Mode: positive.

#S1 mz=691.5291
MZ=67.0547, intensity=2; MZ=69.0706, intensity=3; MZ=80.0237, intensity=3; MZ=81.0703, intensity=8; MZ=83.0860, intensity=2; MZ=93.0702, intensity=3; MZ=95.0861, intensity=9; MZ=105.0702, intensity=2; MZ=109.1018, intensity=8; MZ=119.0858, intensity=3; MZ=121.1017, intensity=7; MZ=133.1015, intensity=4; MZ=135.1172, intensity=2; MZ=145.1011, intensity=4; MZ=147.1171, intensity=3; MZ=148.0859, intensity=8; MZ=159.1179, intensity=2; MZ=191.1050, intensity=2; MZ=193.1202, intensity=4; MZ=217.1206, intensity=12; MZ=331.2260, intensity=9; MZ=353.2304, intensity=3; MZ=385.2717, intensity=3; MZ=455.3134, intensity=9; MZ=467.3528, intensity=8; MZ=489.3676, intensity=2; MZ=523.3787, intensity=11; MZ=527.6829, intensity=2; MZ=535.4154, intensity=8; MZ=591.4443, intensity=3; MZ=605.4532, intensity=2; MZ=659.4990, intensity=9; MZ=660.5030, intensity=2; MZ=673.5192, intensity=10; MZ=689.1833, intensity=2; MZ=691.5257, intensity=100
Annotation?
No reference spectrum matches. Formula: undetermined. Low-mass fragments fit 147.1171 C11H15+, 145.1011 C11H13+, 119.0858 C9H11+, 109.1018 C8H13+, 105.0702 C8H9+, 95.0861 C7H11+, 93.0702 C7H9+, 83.0860 C6H11+, 81.0703 C6H9+, 67.0547 C5H7+. Retention time: 8.4 min.

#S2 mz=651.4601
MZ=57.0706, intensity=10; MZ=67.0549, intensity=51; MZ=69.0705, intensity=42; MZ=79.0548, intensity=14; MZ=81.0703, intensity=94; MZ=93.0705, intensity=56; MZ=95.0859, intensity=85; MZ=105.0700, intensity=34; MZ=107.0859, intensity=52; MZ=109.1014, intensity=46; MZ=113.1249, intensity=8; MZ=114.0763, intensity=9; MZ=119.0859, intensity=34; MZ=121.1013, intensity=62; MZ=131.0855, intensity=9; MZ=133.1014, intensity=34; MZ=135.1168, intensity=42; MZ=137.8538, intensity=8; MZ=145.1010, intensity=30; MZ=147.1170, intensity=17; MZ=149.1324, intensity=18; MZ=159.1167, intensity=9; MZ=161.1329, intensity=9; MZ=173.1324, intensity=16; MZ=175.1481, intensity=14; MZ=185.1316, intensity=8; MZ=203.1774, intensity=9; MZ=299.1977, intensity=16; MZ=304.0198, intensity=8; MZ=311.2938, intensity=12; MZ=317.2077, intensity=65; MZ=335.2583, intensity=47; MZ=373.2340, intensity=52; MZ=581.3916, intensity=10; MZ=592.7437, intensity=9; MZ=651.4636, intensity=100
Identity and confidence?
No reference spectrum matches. Formula: undetermined. Low-mass fragments fit 173.1324 C13H17+, 161.1329 C12H17+, 159.1167 C12H15+, 149.1324 C11H17+, 147.1170 C11H15+, 145.1010 C11H13+, 131.0855 C10H11+, 119.0859 C9H11+, 109.1014 C8H13+, 107.0859 C8H11+, 105.0700 C8H9+, 95.0859 C7H11+, 93.0705 C7H9+, 81.0703 C6H9+, 79.0548 C6H7+, 69.0705 C5H9+, 67.0549 C5H7+. Retention time: 8.4 min.

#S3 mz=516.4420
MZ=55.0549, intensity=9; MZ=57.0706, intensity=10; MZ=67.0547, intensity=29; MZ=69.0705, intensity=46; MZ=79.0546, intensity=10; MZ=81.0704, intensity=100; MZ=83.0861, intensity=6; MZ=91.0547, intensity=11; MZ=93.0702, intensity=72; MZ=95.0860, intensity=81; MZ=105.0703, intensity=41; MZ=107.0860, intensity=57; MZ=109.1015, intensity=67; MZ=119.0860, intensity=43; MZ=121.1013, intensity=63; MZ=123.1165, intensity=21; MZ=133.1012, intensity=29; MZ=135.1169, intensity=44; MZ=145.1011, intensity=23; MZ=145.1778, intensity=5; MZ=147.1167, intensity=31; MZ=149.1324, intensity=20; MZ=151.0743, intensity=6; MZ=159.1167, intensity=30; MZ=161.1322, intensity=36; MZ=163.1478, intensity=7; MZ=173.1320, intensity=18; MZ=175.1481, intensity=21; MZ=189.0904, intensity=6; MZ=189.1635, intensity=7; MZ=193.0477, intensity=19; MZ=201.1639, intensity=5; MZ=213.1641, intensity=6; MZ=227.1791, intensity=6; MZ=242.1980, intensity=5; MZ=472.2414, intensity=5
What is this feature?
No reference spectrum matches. Formula: undetermined. Low-mass fragments fit 163.1478 C12H19+, 161.1322 C12H17+, 159.1167 C12H15+, 149.1324 C11H17+, 147.1167 C11H15+, 145.1011 C11H13+, 123.1165 C9H15+, 119.0860 C9H11+, 109.1015 C8H13+, 107.0860 C8H11+, 105.0703 C8H9+, 95.0860 C7H11+, 93.0702 C7H9+, 91.0547 C7H7+, 83.0861 C6H11+, 81.0704 C6H9+, 79.0546 C6H7+, 67.0547 C5H7+, 55.0549 C4H7+. Retention time: 8.4 min.

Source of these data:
Species: Euphorbiaceae
Acquired on: Q-Exactive Plus
Study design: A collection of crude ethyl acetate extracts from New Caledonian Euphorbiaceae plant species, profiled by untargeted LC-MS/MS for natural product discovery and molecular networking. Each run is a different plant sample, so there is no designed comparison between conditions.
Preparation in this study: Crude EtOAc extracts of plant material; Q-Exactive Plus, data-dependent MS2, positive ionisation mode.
Extract: ethyl acetate
Setting: New Caledonia
Method: Q-Exactive Plus, ddMS2, positive mode
Material: plant crude extract
Study: New Caledonian Euphorbiaceae part1
